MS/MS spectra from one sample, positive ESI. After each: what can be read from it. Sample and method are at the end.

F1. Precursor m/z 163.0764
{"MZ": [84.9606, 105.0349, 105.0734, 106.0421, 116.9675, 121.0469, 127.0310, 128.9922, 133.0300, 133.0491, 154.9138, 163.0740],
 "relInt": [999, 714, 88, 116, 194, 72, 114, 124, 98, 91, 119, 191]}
Composition C10H11O2+; not identified further. Possibly formed in the source. Much of the strong signal is not assigned to this ion. Observed at 1.4 min.

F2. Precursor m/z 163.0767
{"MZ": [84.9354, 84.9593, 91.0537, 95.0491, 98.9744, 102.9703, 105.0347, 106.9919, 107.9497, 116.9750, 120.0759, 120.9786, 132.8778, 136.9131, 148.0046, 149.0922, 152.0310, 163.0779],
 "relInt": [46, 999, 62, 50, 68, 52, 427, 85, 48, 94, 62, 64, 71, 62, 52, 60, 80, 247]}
Composition C10H11O2+; not identified further. Possibly formed in the source. Much of the strong signal is not assigned to this ion. Observed at 1.4 min.

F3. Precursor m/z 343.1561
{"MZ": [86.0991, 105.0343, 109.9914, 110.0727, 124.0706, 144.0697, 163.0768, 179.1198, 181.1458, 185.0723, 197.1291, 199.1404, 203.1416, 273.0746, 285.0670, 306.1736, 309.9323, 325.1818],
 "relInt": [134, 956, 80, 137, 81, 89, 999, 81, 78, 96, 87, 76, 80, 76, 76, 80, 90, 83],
 "ann": ["", "C7H5O+", "", "", "", "", "C10H11O2+", "", "", "", "", "", "", "", "", "", "", ""]}
Likely Di(propylene glycol) dibenzoate, CC(COCC(C)OC(=O)c1ccccc1)OC(=O)c1ccccc1 or a close isomer (C20H22O5, [M+H]+). Observed at 1.4 min.
Structure candidates for C20H22O5 [M+H]+, most likely first: Di(propylene glycol) dibenzoate, CC(COCC(C)OC(=O)c1ccccc1)OC(=O)c1ccccc1: 0.42; 2-(2-benzoyloxypropoxy)propyl benzoate, CC(COC(=O)c1ccccc1)OCC(C)OC(=O)c1ccccc1: 0.23; 3-(3-benzoyloxypropoxy)propyl benzoate, O=C(OCCCOCCCOC(=O)c1ccccc1)c1ccccc1: 0.11; none of these: 0.24

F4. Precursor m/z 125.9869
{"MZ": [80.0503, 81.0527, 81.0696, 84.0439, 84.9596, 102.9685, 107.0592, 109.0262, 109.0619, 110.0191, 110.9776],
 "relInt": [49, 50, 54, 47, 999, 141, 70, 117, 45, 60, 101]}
Probably not a sample metabolite as such: calcium adduct ion, CaC3H4NO2+. Observed at 1.4 min.

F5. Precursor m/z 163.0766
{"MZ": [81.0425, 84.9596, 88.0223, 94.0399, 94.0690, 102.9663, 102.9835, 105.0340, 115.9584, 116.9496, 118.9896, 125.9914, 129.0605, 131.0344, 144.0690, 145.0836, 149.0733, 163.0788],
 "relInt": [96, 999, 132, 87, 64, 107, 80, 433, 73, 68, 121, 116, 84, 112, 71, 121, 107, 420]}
Composition C10H11O2+; not identified further. This scan alone may not settle the call. Much of the strong signal is not assigned to this ion. Observed at 1.4 min.

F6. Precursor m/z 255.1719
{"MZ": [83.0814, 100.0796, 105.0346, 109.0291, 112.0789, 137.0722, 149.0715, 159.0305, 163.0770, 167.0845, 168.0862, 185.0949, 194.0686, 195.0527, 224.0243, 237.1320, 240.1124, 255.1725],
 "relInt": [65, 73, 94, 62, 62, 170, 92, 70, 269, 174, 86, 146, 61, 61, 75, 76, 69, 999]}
Unknown. Observed at 1.5 min.

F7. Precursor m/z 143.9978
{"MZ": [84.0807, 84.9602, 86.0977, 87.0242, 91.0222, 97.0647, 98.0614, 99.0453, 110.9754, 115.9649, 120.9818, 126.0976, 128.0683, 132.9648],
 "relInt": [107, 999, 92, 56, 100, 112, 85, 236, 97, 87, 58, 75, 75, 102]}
No annotation. Observed at 1.5 min.

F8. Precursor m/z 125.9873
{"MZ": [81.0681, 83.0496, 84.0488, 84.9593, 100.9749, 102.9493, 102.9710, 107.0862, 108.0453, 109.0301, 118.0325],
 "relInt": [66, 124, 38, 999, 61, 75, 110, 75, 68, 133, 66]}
Probably not a sample metabolite as such: calcium adduct ion, CaC3H4NO2+. Observed at 1.5 min.

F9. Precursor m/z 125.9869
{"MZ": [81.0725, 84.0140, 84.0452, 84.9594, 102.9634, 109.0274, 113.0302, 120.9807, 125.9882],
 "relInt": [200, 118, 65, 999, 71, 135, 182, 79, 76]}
Reads as inorganic or metal-containing ion. Observed at 1.5 min.

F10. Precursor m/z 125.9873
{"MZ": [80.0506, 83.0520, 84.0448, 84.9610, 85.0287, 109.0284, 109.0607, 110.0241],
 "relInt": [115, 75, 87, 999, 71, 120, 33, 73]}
No confident match or formula. Observed at 1.5 min.

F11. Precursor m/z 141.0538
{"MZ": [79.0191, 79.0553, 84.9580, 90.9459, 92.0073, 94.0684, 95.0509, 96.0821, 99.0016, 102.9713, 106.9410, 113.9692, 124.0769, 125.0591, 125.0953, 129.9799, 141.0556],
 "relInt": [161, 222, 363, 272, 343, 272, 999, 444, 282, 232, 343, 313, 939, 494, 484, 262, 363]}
Fragments with one fitting formula: 79.0553 C6H7+. Observed at 1.6 min.

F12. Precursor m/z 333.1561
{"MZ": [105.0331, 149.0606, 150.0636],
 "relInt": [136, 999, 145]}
Candidate ion formulas, none certain: C16H21N4O4+ (score 0.09, explains 68%). Observed at 1.6 min.

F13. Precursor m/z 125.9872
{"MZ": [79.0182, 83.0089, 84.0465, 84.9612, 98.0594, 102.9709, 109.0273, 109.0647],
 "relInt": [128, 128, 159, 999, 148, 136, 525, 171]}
Reads as inorganic or metal-containing ion. Observed at 1.6 min.

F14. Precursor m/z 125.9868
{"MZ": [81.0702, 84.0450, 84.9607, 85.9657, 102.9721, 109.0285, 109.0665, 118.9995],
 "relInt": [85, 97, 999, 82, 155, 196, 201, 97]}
Probably not a sample metabolite as such: calcium adduct ion, CaC3H4NO2+. Observed at 1.6 min.

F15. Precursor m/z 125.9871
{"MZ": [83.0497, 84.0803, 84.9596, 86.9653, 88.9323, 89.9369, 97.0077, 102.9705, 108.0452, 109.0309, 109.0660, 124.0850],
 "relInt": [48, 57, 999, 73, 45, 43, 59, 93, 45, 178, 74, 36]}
Probably not a sample metabolite as such: calcium adduct ion, CaC3H4NO2+. Observed at 1.6 min.

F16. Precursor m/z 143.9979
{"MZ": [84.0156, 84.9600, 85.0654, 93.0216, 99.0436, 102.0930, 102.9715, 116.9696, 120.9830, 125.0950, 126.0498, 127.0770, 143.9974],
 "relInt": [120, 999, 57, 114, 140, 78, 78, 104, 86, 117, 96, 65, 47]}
Reads as inorganic or metal-containing ion. This scan alone may not settle the call. Observed at 1.6 min.

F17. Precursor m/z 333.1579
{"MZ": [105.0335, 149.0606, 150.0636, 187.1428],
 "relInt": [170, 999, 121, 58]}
Candidate ion formulas, none certain: C16H21N4O4+ (score 0.20, explains 73%). Observed at 1.7 min.

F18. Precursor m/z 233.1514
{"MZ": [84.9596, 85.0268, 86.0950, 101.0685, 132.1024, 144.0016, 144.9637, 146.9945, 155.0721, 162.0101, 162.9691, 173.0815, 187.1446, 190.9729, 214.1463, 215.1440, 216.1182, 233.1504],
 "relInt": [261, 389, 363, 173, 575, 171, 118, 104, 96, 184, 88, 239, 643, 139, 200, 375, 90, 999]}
Likely formula C10H20N2O4 ([M+H]+, ion C10H21N2O4+). Observed at 1.7 min.

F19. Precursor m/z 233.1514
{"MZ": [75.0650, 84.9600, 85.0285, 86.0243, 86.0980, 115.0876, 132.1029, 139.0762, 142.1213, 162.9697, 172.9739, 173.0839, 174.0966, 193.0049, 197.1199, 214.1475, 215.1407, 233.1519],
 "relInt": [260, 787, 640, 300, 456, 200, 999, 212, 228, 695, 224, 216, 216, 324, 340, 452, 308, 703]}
Best ion formula, uncertain: C10H21N2O4+. This scan alone may not settle the call. Observed at 1.7 min.

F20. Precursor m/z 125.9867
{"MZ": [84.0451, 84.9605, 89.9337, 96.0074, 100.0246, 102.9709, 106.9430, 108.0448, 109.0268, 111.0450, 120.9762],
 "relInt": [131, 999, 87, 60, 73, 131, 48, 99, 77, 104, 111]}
Probably not a sample metabolite as such: calcium adduct ion, CaC3H4NO2+. Observed at 1.7 min.

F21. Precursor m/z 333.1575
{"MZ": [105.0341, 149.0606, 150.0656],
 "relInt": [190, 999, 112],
 "ann": ["C7H5O+", "C9H9O2+", ""]}
Best ion formula, uncertain: C16H21N4O4+. The call may need more than this one scan. Observed at 1.7 min.
Structure candidates for C16H20N4O4 [M+H]+, most likely first: Glutaminyl-tryptophan, NC(=O)CCC(N)C(=O)NC(Cc1c[nH]c2ccccc12)C(=O)O: 0.33; none of these: 0.67

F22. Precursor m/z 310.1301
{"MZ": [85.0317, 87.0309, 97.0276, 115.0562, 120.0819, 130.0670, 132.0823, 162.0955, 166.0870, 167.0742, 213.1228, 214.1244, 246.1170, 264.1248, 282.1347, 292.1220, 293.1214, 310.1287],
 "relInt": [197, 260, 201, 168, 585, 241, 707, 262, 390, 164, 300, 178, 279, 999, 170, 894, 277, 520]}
Best ion formula, uncertain: C15H20NO6+. This scan alone may not settle the call. Observed at 1.8 min.

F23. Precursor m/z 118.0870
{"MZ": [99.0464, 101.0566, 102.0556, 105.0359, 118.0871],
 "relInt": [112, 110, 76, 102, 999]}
Composition C5H12NO2+; not identified further. Observed at 1.8 min.

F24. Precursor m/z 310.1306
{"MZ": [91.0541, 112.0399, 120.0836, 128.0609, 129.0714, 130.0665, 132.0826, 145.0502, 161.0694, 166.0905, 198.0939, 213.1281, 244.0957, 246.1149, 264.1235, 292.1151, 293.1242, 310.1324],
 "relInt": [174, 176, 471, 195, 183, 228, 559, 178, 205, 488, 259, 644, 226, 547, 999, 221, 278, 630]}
Likely formula C15H19NO6 ([M+H]+, ion C15H20NO6+). Observed at 1.8 min.

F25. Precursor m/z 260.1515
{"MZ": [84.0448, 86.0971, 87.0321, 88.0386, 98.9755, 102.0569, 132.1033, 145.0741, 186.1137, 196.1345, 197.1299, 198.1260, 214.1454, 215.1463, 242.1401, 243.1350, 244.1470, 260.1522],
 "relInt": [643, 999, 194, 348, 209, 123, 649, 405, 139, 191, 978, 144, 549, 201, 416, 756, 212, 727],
 "ann": ["C4H6NO+", "C5H12N+", "", "", "", "", "C6H14NO2+", "", "C9H16NO3+ loss of C3H6O2", "C11H18NO2+ loss of CH2O2 + H2O", "", "", "C11H20NO3+ loss of CH2O2", "", "C12H20NO4+ loss of H2O", "", "", "C12H22NO5+ precursor"]}
Best ion formula, uncertain: C12H22NO5+. Likely class: Carboxylic acids and derivatives. Observed at 1.8 min.

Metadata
Species: Homo sapiens
Mass spectrometer: maXis
Study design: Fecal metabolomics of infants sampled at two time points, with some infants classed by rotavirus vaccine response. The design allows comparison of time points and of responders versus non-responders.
Recent antibiotic use: <6 months
Extract: ethanol extraction
Clinical group: rotavirus vaccine non-responder
Material: stool
Data set: CMI - UVA Fecal Metabolomics 10.11.2018
Accession: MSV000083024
